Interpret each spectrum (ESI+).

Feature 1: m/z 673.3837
Large, > 15 %: 673.374 [precursor],315.105,381.258 [C20H38NaO5+],527.313 [C26H48NaO9+ (C6H10O4 lost)],503.245,382.266 | Small, ≤ 15 %: 211.134 [C12H19O3+],528.302,504.243,85.025 [C2H6NaO2+],505.253,333.116,418.762,584.885
Which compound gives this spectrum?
[M+Na]+ of C32H58O13; a weak lead is Rha-Rha-C10-C10, CCCCCCCC(CC(=O)O)OC(=O)CC(CCCCCCC)OC1OC(C)C(O)C(O)C1OC1OC(C)C(O)C(O)C1O or something close to it. Elutes at 286 s.
Structure candidates for C32H58O13 [M+Na]+, most likely first: Rha-Rha-C10-C10, CCCCCCCC(CC(=O)O)OC(=O)CC(CCCCCCC)OC1OC(C)C(O)C(O)C1OC1OC(C)C(O)C(O)C1O (0.62) | CCCCCCCC(CC(=O)O)OC(=O)CC(CCCCCCC)OC1OC(C)C(O)C(OC2OC(C)C(O)C(O)C2O)C1O (0.06) | CCCCCCCC(CC(=O)O)OC(=O)CC(CCCCCCC)OC1(OC2OC(C)C(O)C(O)C2O)COC(C)C(O)C1O (0.05) | CCCCCC(C)C(CC(=O)O)OC(=O)CC(OC1OC(C)C(O)C(O)C1OC1OC(C)C(O)C(O)C1O)C(C)CCCCC (0.04) | other (0.23)

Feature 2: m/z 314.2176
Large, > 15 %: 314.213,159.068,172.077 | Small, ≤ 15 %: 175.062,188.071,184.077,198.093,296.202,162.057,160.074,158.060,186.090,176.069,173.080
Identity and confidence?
Likely calcium adduct ion: CaC17H33NNa+. Elutes at 286 s.

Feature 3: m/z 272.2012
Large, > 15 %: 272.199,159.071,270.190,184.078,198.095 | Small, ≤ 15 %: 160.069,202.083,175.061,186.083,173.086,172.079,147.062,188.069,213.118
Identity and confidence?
Best ion formula, uncertain: C18H26NO+. This scan alone may not settle the call. Much of the strong signal is not assigned to this ion. Elutes at 284 s.

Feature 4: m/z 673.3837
Large, > 15 %: 673.377 [precursor],381.267 [C22H37O5+],315.104 | Small, ≤ 15 %: 503.247,211.134 [C12H19O3+],527.316 [C26H48NaO9+ (C6H10O4 lost)],382.269,357.184,333.118,316.110,334.117,363.249,317.117,528.314
Identity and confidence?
[M+Na]+ of C32H58O13; a weak lead is Rha-Rha-C10-C10, CCCCCCCC(CC(=O)O)OC(=O)CC(CCCCCCC)OC1OC(C)C(O)C(O)C1OC1OC(C)C(O)C(O)C1O or something close to it. Elutes at 290 s.
Structure candidates for C32H58O13 [M+Na]+, most likely first: Rha-Rha-C10-C10, CCCCCCCC(CC(=O)O)OC(=O)CC(CCCCCCC)OC1OC(C)C(O)C(O)C1OC1OC(C)C(O)C(O)C1O (0.62) | CCCCCCCC(CC(=O)O)OC(=O)CC(CCCCCCC)OC1OC(C)C(O)C(OC2OC(C)C(O)C(O)C2O)C1O (0.06) | CCCCCCCC(CC(=O)O)OC(=O)CC(CCCCCCC)OC1(OC2OC(C)C(O)C(O)C2O)COC(C)C(O)C1O (0.05) | CCCCCC(C)C(CC(=O)O)OC(=O)CC(OC1OC(C)C(O)C(O)C1OC1OC(C)C(O)C(O)C1O)C(C)CCCCC (0.04) | other (0.23)

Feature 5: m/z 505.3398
Large, > 15 %: 153.129 [C10H17O+],171.137 [C10H19O2+],135.117 [C10H15+],154.134 | Small, ≤ 15 %: 95.087 [C7H11+],71.047,111.126,85.025,170.184,173.149,93.071 [C7H9+],97.067,281.180,155.140
Best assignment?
Likely Rha-C10-C10, CCCCCCCC(CC(=O)O)OC(=O)CC(CCCCCCC)OC1OC(C)C(O)C(O)C1O or a close isomer (C26H48O9, [M+H]+). Elutes at 289 s.
Structure candidates for C26H48O9 [M+H]+, most likely first: Rha-C10-C10, CCCCCCCC(CC(=O)O)OC(=O)CC(CCCCCCC)OC1OC(C)C(O)C(O)C1O (0.77) | other (0.23)

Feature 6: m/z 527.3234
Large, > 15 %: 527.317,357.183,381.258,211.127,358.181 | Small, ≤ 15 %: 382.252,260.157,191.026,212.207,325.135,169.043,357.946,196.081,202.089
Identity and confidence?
Composition C26H48NaO9+; not identified further. This scan alone may not settle the call. Elutes at 286 s.

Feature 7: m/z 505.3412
Large, > 15 %: 153.129 [C10H17O+],135.117 [C10H15+],171.141 | Small, ≤ 15 %: 109.106,154.132,172.144,71.047,97.055,110.107,136.127,93.065,107.085,503.359,104.059
Best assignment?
Likely Rha-C10-C10, CCCCCCCC(CC(=O)O)OC(=O)CC(CCCCCCC)OC1OC(C)C(O)C(O)C1O or a close isomer (C26H48O9, [M+H]+). Elutes at 282 s.
Structure candidates for C26H48O9 [M+H]+, most likely first: Rha-C10-C10, CCCCCCCC(CC(=O)O)OC(=O)CC(CCCCCCC)OC1OC(C)C(O)C(O)C1O (0.76) | other (0.24)

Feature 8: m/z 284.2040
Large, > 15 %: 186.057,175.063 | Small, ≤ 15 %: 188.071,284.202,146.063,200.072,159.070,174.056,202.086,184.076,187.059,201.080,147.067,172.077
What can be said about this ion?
Best ion formula, uncertain: C19H26NO+. This scan alone may not settle the call. Much of the strong signal is not assigned to this ion. Elutes at 282 s.

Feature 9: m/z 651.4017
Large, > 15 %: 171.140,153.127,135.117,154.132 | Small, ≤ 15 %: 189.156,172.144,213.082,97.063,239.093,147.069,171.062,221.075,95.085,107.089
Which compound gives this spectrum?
Composition C32H59O13+; not identified further. Much of the strong signal is not assigned to this ion. Elutes at 286 s.

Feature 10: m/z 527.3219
Large, > 15 %: 527.321 [precursor],381.262 [C20H38NaO5+ (C6H10O4 lost)],357.190,211.134 [C12H19O3+],382.270,169.050 [C8H9O4+] | Small, ≤ 15 %: 384.308,269.116,315.122,212.130,71.009 [CH4NaO2+],388.317,153.130,197.118 [C11H17O3+]
Identity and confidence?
Likely Rha-C10-C10, CCCCCCCC(CC(=O)O)OC(=O)CC(CCCCCCC)OC1OC(C)C(O)C(O)C1O or a close isomer (C26H48O9, [M+Na]+). Class: Fatty Acyls. Elutes at 288 s.
Structure candidates for C26H48O9 [M+Na]+, most likely first: Rha-C10-C10, CCCCCCCC(CC(=O)O)OC(=O)CC(CCCCCCC)OC1OC(C)C(O)C(O)C1O (0.77) | other (0.23)

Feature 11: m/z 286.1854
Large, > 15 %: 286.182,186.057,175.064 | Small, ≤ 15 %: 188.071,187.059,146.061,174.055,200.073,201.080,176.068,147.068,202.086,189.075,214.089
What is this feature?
Likely calcium adduct ion: CaC15H29NNa+. Elutes at 292 s.

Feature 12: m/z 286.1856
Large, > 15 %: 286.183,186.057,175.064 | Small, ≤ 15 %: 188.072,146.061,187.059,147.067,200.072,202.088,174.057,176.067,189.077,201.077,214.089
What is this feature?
Likely calcium adduct ion: CaC17H28N+. Elutes at 288 s.

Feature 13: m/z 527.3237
Large, > 15 %: 527.320 [precursor],357.186 [C16H30NaO7+ (C10H18O2 lost)],381.258 [C20H38NaO5+ (C6H10O4 lost)],211.132,382.265,212.137 | Small, ≤ 15 %: 253.112,161.136,169.047 [C6H10NaO4+],181.115,409.178,187.065,339.169,129.052 [C4H10NaO3+]
Identity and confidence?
[M+Na]+ of C26H48O9; a weak lead is Rha-C10-C10, CCCCCCCC(CC(=O)O)OC(=O)CC(CCCCCCC)OC1OC(C)C(O)C(O)C1O or something close to it. Elutes at 290 s.
Structure candidates for C26H48O9 [M+Na]+, most likely first: Rha-C10-C10, CCCCCCCC(CC(=O)O)OC(=O)CC(CCCCCCC)OC1OC(C)C(O)C(O)C1O (0.45) | other (0.55)

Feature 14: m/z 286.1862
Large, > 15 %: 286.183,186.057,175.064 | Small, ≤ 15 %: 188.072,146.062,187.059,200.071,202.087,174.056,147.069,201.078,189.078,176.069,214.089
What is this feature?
Likely calcium adduct ion: CaC15H29NNa+. Elutes at 290 s.

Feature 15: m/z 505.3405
Large, > 15 %: 153.129 [C10H17O+],171.138 [C10H19O2+],135.119 | Small, ≤ 15 %: 136.118,115.071,172.140,154.132,97.067,107.081,95.087 [C7H11+],111.109,337.141,317.185,109.106
Identity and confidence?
[M+H]+ of C26H48O9; a weak lead is Rha-C10-C10, CCCCCCCC(CC(=O)O)OC(=O)CC(CCCCCCC)OC1OC(C)C(O)C(O)C1O or something close to it. This scan alone may not settle the call. Elutes at 291 s.
Structure candidates for C26H48O9 [M+H]+, most likely first: Rha-C10-C10, CCCCCCCC(CC(=O)O)OC(=O)CC(CCCCCCC)OC1OC(C)C(O)C(O)C1O (0.64) | other (0.36)

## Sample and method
Organism or sample type: Pseudomonas aeruginosa
Mass spectrometer: microTOF LC
Run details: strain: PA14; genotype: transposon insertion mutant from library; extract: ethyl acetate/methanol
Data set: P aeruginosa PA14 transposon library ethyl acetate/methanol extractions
